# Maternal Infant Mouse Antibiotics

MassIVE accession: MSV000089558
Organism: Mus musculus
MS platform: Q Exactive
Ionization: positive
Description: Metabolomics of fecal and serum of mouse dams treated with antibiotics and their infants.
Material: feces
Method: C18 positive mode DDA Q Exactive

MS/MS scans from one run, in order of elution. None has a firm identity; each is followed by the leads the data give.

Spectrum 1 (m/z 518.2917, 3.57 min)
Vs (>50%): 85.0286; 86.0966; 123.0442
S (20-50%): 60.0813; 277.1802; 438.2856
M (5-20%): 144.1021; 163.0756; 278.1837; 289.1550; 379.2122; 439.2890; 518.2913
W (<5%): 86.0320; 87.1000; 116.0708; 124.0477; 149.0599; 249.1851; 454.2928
By mass alone: 144.1021 C7H14NO2+, 123.0442 C7H7O2+, 86.0966 C5H12N+, 85.0286 C4H5O2+, 60.0813 C3H10N+.

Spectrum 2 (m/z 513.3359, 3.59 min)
Vs (>50%): 108.0479 [C3H10NOS+]; 124.0429 [C3H10NO2S+]; 126.0222 [C2H8NO3S+]
S (20-50%): 85.0286 [C4H5O2+]; 335.2375; 378.2798 [C26H36NO+]
M (5-20%): 81.0702 [C6H9+]; 93.0700 [C7H9+]; 95.0856 [C7H11+]; 107.0857 [C8H11+]; 109.1014 [C8H13+]; 119.0860 [C9H11+]; 121.1013 [C9H13+]; 147.1169 [C11H15+]; 159.1171 [C12H15+]; 177.0548 [C10H9O3+]; 209.1331; 227.1434 [C16H19O+]; 317.2271; 336.2408; 337.2533; 353.2483; 355.2640 [C24H35O2+]; 379.2830; 396.2900 [C26H38NO2+]; 460.2896 [C27H42NO3S+ loss of 2 H2O + NH3]; 480.2786; 496.3089 [C27H46NO5S+ loss of NH3]
Ion formula probably C27H49N2O5S+. (p = 0.51).
Chance of each structure for C27H45NO5S [M+NH4]+: CC(CCC(=O)NCCS(=O)(=O)O)C1CCC2C3CCC4CC(C=O)CCC4(C)C3CCC12C (in silico) (0.12); other (0.88)

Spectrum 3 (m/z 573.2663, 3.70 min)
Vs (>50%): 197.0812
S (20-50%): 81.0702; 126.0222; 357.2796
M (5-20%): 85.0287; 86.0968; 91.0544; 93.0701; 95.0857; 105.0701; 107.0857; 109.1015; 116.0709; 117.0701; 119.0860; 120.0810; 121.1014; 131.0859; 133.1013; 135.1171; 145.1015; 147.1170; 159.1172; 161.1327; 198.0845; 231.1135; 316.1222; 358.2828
By mass alone: 161.1327 C12H17+, 159.1172 C12H15+, 147.1170 C11H15+, 145.1015 C11H13+, 135.1171 C10H15+, 133.1013 C10H13+, 131.0859 C10H11+, 121.1014 C9H13+, 120.0810 C8H10N+, 119.0860 C9H11+, 117.0701 C9H9+, 116.0709 C5H10NO2+, 109.1015 C8H13+, 107.0857 C8H11+, 105.0701 C8H9+, 95.0857 C7H11+, 93.0701 C7H9+, 91.0544 C7H7+, 86.0968 C5H12N+, 85.0287 C4H5O2+, 81.0702 C6H9+.

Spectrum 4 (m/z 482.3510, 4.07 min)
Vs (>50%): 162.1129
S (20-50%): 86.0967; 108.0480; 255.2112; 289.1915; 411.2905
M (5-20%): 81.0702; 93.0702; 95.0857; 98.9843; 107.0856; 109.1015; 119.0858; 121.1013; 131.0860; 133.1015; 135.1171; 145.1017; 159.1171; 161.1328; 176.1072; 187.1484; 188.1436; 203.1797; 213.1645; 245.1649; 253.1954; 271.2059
By mass alone: 162.1129 C7H16NO3+, 161.1328 C12H17+, 159.1171 C12H15+, 145.1017 C11H13+, 135.1171 C10H15+, 133.1015 C10H13+, 131.0860 C10H11+, 121.1013 C9H13+, 119.0858 C9H11+, 109.1015 C8H13+, 107.0856 C8H11+, 95.0857 C7H11+, 93.0702 C7H9+, 86.0967 C5H12N+, 81.0702 C6H9+. Formula candidates: C24H52NO6S+ 0.08.

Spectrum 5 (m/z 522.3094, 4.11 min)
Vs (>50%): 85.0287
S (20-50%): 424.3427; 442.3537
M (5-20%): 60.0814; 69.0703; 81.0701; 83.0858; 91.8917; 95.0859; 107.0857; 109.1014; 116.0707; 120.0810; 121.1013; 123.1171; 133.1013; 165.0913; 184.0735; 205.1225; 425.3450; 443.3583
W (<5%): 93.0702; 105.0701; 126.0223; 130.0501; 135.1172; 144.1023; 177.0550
Mass differences fit SO3 to 442.3537. By mass alone: 165.0913 C10H13O2+, 133.1013 C10H13+, 123.1171 C9H15+, 121.1013 C9H13+, 120.0810 C8H10N+, 116.0707 C5H10NO2+, 109.1014 C8H13+, 107.0857 C8H11+, 95.0859 C7H11+, 85.0287 C4H5O2+, 83.0858 C6H11+, 81.0701 C6H9+, 69.0703 C5H9+, 60.0814 C3H10N+. Formula candidates: C25H48NO8S+ 0.32.

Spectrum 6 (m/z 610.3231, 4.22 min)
Vs (>50%): 81.0701 [C6H9+]; 141.0184 [C6H5O4+]; 383.3321 [C27H43O+]
S (20-50%): 67.0547 [C5H7+]; 69.0704 [C5H9+]; 79.0545 [C6H7+]; 85.0286 [C4H5O2+]; 91.0544 [C7H7+]; 93.0701 [C7H9+]; 95.0857 [C7H11+]; 105.0700 [C8H9+]; 107.0856 [C8H11+]; 109.1014 [C8H13+]; 119.0858 [C9H11+]; 121.1014 [C9H13+]; 131.0858 [C10H11+]; 133.1014 [C10H13+]; 145.1012 [C11H13+]; 151.0755 [C9H11O2+]; 159.1172 [C12H15+]; 161.1327 [C12H17+]; 171.1172 [C13H15+]; 173.1328 [C13H17+]; 199.1481 [C15H19+]; 201.1643 [C15H21+]; 213.1641 [C16H21+]; 255.2115 [C19H27+]
M (5-20%): 135.1171 [C10H15+]
Ion formula probably C31H48NO11+. (p = 0.53)

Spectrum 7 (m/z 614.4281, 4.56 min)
Vs (>50%): 146.0603; 255.2111 [C19H27+]; 273.2217 [C19H29O+]
S (20-50%): 95.0857 [C7H11+]; 141.0185 [C6H5O4+]; 274.2251; 367.3365; 385.3472 [C27H45O+]
M (5-20%): 69.0703 [C5H9+]; 81.0702 [C6H9+]; 109.1014 [C8H13+]; 111.1171 [C8H15+]; 121.1014 [C9H13+]; 123.1170 [C9H15+]; 135.1171 [C10H15+]; 147.1170 [C11H15+]; 159.1171 [C12H15+]; 161.1328 [C12H17+]; 165.1639 [C12H21+]; 179.1794 [C13H23+]; 187.1484 [C14H19+]; 201.1638 [C15H21+]; 208.0605 [C10H10NO4+]; 241.1952 [C18H25+]; 256.2143; 257.2264 [C19H29+]; 368.3405; 386.3501
The ion is C33H60NO9+. Class: Steroids and steroid derivatives. This scan alone may not settle the call. (p = 0.91)

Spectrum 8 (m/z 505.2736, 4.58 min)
Vs (>50%): 162.0222 [C5H8NO3S+]; 179.0488
S (20-50%): 67.0547 [C5H7+]; 76.0220 [C2H6NS+]; 79.0546 [C6H7+]; 81.0702 [C6H9+]; 91.0544 [C7H7+]; 93.0701 [C7H9+]; 95.0857 [C7H11+]; 105.0700 [C8H9+]; 116.0166 [C4H6NOS+]; 117.0701 [C9H9+]; 119.0857 [C9H11+]; 121.1012 [C9H13+]; 126.0222 [C2H8NO3S+]; 131.0858 [C10H11+]; 133.1013 [C10H13+]; 144.0115 [C5H6NO2S+]
M (5-20%): 104.1071 [C5H14NO+]; 109.1013 [C8H13+]; 122.0273 [C3H8NO2S+]; 129.0699 [C10H9+]; 135.1170 [C10H15+]; 145.1015 [C11H13+]; 151.0754 [C9H11O2+]; 157.1014 [C12H13+]; 159.1170 [C12H15+]; 191.1067 [C12H15O2+]
Ion formula probably C27H41N2O5S+. (p = 0.64)

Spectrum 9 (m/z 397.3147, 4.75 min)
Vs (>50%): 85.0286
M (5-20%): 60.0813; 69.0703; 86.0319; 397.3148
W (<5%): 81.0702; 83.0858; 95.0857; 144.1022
By mass alone: 85.0286 C4H5O2+, 69.0703 C5H9+, 60.0813 C3H10N+.

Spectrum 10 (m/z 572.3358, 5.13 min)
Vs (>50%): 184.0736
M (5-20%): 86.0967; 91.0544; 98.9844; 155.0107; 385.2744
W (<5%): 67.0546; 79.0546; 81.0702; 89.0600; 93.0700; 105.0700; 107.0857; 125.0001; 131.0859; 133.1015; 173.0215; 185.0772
Formula candidates: C29H51NO8P+ 0.55. The first would be C29H50NO8P as [M+H]+. Assuming C29H51NO8P+: peaks explained: 385.2744 C25H37O3+, 184.0736 C5H15NO4P+, 155.0107 C3H8O5P+, 131.0859 C10H11+, 125.0001 C2H6O4P+, 98.9844 H4O4P+, 93.0700 C7H9+, 91.0544 C7H7+, 86.0967 C5H12N+, 81.0702 C6H9+, 79.0546 C6H7+, 67.0546 C5H7+.

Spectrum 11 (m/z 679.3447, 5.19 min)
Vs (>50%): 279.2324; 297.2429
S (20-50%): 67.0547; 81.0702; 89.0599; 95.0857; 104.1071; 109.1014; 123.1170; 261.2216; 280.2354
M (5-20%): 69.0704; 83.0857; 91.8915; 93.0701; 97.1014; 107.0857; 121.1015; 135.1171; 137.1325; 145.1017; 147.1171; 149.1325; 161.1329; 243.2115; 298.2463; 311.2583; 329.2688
By mass alone: 161.1329 C12H17+, 149.1325 C11H17+, 147.1171 C11H15+, 145.1017 C11H13+, 137.1325 C10H17+, 135.1171 C10H15+, 123.1170 C9H15+, 121.1015 C9H13+, 109.1014 C8H13+, 107.0857 C8H11+, 104.1071 C5H14NO+, 97.1014 C7H13+, 95.0857 C7H11+, 93.0701 C7H9+, 89.0599 C4H9O2+, 83.0857 C6H11+, 81.0702 C6H9+, 69.0704 C5H9+, 67.0547 C5H7+. Formula candidates: C34H51N2O12+ 0.21.

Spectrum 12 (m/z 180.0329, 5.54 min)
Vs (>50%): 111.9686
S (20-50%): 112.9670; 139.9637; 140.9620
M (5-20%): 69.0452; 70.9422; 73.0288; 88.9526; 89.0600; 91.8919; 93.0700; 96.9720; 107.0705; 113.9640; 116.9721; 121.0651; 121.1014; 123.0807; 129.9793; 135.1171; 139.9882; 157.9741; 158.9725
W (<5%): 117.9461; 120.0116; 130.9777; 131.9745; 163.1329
Ion formula probably C5H10NO4S+. Much of the strong signal is not assigned to this ion.

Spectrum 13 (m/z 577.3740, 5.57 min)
Vs (>50%): 137.0600 [C8H9O2+]
S (20-50%): 161.0602 [C10H9O2+]; 177.0912 [C11H13O2+]; 184.0736 [C9H12O4+•]; 191.1067 [C12H15O2+]
M (5-20%): 69.0702 [C5H9+]; 81.0701 [C6H9+]; 83.0857 [C6H11+]; 89.0599; 91.8924; 95.0856 [C7H11+]; 104.1072; 109.1016 [C8H13+]; 111.1170 [C8H15+]; 121.1015 [C9H13+]; 138.0632; 151.0757 [C9H11O2+]; 163.0757 [C10H11O2+]; 164.9207; 203.0707 [C12H11O3+]; 213.9569; 233.0812 [C13H13O4+]; 271.9826; 277.0717 [C14H13O6+]; 279.0873 [C14H15O6+]; 411.4780; 475.0553; 544.3982
Ion formula probably C33H53O8+. (p = 0.81)

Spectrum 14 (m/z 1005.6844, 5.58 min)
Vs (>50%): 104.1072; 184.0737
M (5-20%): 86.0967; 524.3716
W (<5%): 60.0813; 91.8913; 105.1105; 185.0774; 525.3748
By mass alone: 104.1072 C5H14NO+, 86.0967 C5H12N+.

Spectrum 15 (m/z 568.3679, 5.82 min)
Vs (>50%): 165.0913 [C10H13O2+]
M (5-20%): 89.0599; 95.0857 [C7H11+]; 126.0222 [C2H8NO3S+]; 133.0862; 164.9209; 166.0948
W (<5%): 59.0497; 67.0547; 83.0859; 87.0444; 103.0392; 109.1014; 121.1013 [C9H13+]; 123.1173; 133.1012; 135.1173; 148.0160; 149.0962; 315.0006; 354.7990
Likely formula C31H53NO6S ([M+H]+, ion C31H54NO6S+). Class: Prenol lipids. (p = 0.89).
Chance of each structure for C31H53NO6S [M+H]+: Cc1c(C)c2c(c(C)c1O)CCC(C)(CCCC(C)CCCC(C)CCCC(C)C(=O)NCCS(=O)(=O)O)O2 (in silico) (0.19); other (0.81)
